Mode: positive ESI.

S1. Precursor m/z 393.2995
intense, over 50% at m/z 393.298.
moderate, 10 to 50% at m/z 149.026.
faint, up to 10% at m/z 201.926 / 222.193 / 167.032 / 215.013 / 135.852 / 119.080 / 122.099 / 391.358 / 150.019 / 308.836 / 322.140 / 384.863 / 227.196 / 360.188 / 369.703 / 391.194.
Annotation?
Tentative composition C24H41O4+. A better scan would help confirm this. RT = 6.4 min

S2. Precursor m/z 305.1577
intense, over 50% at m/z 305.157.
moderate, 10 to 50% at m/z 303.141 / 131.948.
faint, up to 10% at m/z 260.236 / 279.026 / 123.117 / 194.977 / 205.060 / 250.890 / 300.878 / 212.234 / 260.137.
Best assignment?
Neutral losses: CH3NO to 260.137. No confident formula. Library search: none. RT = 6.5 min

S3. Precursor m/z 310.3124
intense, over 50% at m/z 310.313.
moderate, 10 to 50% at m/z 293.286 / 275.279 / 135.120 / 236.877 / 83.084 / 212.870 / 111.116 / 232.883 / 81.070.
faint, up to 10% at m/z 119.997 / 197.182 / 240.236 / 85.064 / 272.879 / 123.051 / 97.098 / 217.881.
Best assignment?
Neutral losses: NH3 to 293.286. Ion formula C20H40NO+; adduct and structure open. A better scan would help confirm this. RT = 6.7 min

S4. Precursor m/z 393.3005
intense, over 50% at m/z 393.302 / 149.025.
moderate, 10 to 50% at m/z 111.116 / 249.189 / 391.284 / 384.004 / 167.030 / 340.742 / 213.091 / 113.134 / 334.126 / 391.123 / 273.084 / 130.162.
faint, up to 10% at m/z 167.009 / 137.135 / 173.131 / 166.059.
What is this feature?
Tentative composition C24H41O4+. RT = 6.4 min

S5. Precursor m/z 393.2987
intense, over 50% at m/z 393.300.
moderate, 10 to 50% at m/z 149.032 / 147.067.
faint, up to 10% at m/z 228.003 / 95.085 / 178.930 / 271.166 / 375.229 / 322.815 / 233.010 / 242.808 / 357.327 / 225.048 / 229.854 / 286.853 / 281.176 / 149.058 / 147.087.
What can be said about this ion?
Tentative composition C24H41O4+. A better scan would help confirm this. RT = 6.4 min

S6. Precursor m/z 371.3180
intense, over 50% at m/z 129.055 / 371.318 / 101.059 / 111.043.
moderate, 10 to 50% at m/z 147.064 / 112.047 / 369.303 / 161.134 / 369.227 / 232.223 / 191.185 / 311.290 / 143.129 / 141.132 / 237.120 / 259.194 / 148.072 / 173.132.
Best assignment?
Ion formula C22H43O4+; adduct and structure open. A better scan would help confirm this. RT = 7.0 min

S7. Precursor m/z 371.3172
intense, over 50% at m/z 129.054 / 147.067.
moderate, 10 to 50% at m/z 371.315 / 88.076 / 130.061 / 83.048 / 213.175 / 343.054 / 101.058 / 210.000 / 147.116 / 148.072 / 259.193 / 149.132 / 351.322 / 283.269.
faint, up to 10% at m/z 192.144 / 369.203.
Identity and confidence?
Fragment formulas: 149.132 C11H17+, 129.054 C6H9O3+. Tentative composition C22H43O4+. RT = 7.1 min

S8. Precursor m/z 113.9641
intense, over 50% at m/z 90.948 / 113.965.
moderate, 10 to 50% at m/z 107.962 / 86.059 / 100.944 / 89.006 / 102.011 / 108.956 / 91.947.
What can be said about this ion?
Likely inorganic or metal-containing ion. RT = 6.4 min

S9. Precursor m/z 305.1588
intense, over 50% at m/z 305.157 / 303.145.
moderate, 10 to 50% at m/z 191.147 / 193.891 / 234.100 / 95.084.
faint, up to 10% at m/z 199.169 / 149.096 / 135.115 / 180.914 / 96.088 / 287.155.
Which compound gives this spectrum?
Candidate ion formulas, none certain: C14H25O7+ (36% of fragment height). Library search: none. RT = 7.0 min

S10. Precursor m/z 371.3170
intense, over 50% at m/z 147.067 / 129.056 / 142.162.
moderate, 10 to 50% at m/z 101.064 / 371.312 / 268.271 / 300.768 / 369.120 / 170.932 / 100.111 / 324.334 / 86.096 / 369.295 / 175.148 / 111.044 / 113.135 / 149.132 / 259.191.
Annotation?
No confident formula. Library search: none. RT = 6.3 min

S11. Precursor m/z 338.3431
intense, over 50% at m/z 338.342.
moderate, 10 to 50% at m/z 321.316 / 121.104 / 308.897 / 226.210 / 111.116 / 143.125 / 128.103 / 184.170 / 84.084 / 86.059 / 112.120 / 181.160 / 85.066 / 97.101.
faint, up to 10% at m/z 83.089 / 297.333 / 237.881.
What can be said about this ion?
Neutral losses: NH3 to 321.316. Fragment formulas: 321.316 C22H41O+, 184.170 C11H22NO+, 111.116 C8H15+. Tentative composition C22H44NO+. RT = 6.7 min

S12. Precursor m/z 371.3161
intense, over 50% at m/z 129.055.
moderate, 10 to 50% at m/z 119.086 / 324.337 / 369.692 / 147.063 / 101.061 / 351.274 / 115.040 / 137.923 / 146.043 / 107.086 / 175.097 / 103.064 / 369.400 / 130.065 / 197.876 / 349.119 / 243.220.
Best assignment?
Fragment formulas: 129.055 C6H9O3+, 119.086 C9H11+, 115.040 C5H7O3+. Tentative composition C22H43O4+. RT = 7.1 min

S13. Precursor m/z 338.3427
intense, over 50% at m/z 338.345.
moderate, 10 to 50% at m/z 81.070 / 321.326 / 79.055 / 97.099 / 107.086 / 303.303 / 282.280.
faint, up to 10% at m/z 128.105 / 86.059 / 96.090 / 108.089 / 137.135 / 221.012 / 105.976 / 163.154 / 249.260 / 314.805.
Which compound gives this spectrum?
Neutral losses: C4H8 to 282.280. No confident formula. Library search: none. RT = 7.3 min

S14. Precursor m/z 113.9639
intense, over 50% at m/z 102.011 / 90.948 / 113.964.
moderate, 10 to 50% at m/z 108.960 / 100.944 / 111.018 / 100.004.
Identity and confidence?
Likely inorganic or metal-containing ion. A better scan would help confirm this. RT = 6.5 min

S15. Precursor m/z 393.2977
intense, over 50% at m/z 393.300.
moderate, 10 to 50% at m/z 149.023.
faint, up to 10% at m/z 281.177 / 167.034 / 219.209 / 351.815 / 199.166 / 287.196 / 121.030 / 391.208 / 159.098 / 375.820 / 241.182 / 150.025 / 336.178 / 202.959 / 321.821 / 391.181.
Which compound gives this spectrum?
Tentative composition C22H42NaO4+. A better scan would help confirm this. RT = 7.2 min

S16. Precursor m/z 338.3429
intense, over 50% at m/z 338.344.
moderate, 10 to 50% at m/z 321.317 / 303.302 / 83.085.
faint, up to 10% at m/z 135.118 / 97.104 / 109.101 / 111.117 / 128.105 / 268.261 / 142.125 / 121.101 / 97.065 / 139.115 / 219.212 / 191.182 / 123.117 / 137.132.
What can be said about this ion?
Neutral losses: NH3 to 321.317. Peaks explained: 321.317 C22H41O+, 303.302 C22H39+. Likely the lipid FA 22:1 amide (C22H43NO, [M+H]+). RT = 6.8 min

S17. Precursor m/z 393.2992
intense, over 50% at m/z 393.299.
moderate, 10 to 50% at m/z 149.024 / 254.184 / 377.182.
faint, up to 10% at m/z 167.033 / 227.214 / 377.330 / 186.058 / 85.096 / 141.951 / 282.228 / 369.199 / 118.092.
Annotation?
Tentative composition C22H42NaO4+. A better scan would help confirm this. RT = 7.2 min

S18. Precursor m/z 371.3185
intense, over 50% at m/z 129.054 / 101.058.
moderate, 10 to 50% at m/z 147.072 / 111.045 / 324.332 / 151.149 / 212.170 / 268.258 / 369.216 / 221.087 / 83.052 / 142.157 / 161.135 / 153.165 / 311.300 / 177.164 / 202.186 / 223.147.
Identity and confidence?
Ion formula C22H43O4+; adduct and structure open. A better scan would help confirm this. RT = 6.4 min

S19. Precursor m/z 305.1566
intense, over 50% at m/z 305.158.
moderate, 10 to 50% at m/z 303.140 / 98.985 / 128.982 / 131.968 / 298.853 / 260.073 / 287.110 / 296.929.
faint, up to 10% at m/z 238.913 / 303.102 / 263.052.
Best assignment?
Candidate ion formulas, none certain: C12H26NaO7+ (45% of fragment height). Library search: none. RT = 6.4 min

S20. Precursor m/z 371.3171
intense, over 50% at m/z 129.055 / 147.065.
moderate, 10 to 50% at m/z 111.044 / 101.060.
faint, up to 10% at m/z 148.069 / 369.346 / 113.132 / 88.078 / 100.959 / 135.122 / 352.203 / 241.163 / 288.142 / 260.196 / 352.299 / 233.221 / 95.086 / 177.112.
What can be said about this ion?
Peaks explained: 147.065 C6H11O4+, 129.055 C6H9O3+, 111.044 C6H7O2+, 101.060 C5H9O2+. [M+H]+ of C22H42O4, probably Di(2-ethylhexyl) adipate, CCCCC(CC)COC(=O)CCCCC(=O)OCC(CC)CCCC. RT = 7.2 min.
Chance of each structure for C22H42O4 [M+H]+: Di(2-ethylhexyl) adipate, CCCCC(CC)COC(=O)CCCCC(=O)OCC(CC)CCCC (0.82) | other (0.18)

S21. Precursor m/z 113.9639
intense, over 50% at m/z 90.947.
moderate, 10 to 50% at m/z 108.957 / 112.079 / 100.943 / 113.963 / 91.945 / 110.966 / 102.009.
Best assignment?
Likely inorganic or metal-containing ion. RT = 6.4 min

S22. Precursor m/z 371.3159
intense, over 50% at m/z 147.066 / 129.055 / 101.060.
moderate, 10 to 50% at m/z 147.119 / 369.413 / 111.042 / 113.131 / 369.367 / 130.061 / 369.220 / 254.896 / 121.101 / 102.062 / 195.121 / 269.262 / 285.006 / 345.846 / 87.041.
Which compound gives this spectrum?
No confident formula. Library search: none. RT = 6.5 min

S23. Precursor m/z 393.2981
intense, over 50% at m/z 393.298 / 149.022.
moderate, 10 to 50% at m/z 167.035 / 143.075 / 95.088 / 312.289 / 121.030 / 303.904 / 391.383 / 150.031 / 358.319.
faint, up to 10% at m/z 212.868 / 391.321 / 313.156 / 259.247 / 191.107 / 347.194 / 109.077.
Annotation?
Tentative composition C24H41O4+. A better scan would help confirm this. RT = 6.4 min

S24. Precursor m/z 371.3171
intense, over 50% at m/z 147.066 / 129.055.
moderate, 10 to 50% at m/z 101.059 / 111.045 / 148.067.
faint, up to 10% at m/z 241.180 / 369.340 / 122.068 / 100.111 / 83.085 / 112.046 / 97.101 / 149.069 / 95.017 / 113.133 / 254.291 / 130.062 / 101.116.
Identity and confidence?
[M+H]+ of C22H42O4; best candidate, uncertain: Di(2-ethylhexyl) adipate, CCCCC(CC)COC(=O)CCCCC(=O)OCC(CC)CCCC. Likely class: Fatty Acyls. RT = 6.4 min.
Chance of each structure for C22H42O4 [M+H]+: Di(2-ethylhexyl) adipate, CCCCC(CC)COC(=O)CCCCC(=O)OCC(CC)CCCC (0.68) | bis(2,2,4-trimethylpentyl) hexanedioate, CC(C)CC(C)(C)COC(=O)CCCCC(=O)OCC(C)(C)CC(C)C (0.05) | Dioctyl adipate, CCCCCCCCOC(=O)CCCCC(=O)OCCCCCCCC (0.04) | other (0.23)

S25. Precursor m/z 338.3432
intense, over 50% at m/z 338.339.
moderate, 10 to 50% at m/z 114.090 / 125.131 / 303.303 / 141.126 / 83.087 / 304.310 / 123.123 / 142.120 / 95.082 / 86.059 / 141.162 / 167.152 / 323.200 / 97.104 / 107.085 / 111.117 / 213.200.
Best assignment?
No confident formula. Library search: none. RT = 7.3 min

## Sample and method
Instrument: maXis
Run type: blank
Method: RP C18 LC-MS/MS positive, maXis qTOF
Study: AMG 500 antibiotics 09222016
Accession: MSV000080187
